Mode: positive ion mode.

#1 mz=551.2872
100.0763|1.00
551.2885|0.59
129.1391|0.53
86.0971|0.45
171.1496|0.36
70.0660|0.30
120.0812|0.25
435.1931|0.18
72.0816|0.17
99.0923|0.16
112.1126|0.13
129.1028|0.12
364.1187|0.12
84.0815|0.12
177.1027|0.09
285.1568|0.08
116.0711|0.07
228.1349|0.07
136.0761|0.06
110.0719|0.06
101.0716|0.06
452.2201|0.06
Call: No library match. Formula candidates: C30H39N4O6+ (100% of fragment height). Small ions: 129.1391 C7H17N2+, 129.1028 C6H13N2O+, 120.0812 C8H10N+, 116.0711 C5H10NO2+, 112.1126 C7H14N+, 110.0719 C5H8N3+, 101.0716 C4H9N2O+, 100.0763 C5H10NO+, 99.0923 C5H11N2+, 86.0971 C5H12N+, 84.0815 C5H10N+, 72.0816 C4H10N+, 70.0660 C4H8N+. Often a marker: 120.0812 (phenylalanine immonium), 86.0971 (leucine or isoleucine immonium), 70.0660 (proline immonium); isomers are possible. Retention 586 s.

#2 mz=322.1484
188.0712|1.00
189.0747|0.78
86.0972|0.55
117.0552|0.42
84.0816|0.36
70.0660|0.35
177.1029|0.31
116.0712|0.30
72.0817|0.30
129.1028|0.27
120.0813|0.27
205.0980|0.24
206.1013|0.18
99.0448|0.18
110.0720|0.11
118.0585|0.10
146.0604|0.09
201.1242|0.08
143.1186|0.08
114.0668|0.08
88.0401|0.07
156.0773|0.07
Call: C16H21N2O5+; most likely C16H20N2O5 as [M+H]+. No structure assigned. What was isolated is the M+1 isotope of that ion. Retention 586 s.

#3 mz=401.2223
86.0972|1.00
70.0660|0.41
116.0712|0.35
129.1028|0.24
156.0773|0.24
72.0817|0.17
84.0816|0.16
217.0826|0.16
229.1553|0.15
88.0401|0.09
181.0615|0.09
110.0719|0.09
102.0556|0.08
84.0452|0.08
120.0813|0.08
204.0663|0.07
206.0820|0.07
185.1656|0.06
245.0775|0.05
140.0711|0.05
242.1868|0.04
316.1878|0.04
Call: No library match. Formula candidates: C18H33N4O4S+ (92% of fragment height). Small ions: 156.0773 C6H10N3O2+, 129.1028 C6H13N2O+, 120.0813 C8H10N+, 116.0712 C5H10NO2+, 110.0719 C5H8N3+, 102.0556 C4H8NO2+, 88.0401 C3H6NO2+, 86.0972 C5H12N+, 84.0816 C5H10N+, 84.0452 C4H6NO+, 72.0817 C4H10N+, 70.0660 C4H8N+. Often a marker: 86.0972 (leucine or isoleucine immonium), 84.0816 (lysine or pipecolate immonium), 70.0660 (proline immonium); isomers are possible. Retention 587 s.

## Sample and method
Species: Mus musculus
MS platform: Q-Exactive
Study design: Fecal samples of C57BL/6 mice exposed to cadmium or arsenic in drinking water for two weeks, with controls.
Sample metadata: medium: drinking water; method: nanoLC Q-Exactive positive DDA; time: 2 weeks exposure; material: feces; strain: C57BL/6
Title: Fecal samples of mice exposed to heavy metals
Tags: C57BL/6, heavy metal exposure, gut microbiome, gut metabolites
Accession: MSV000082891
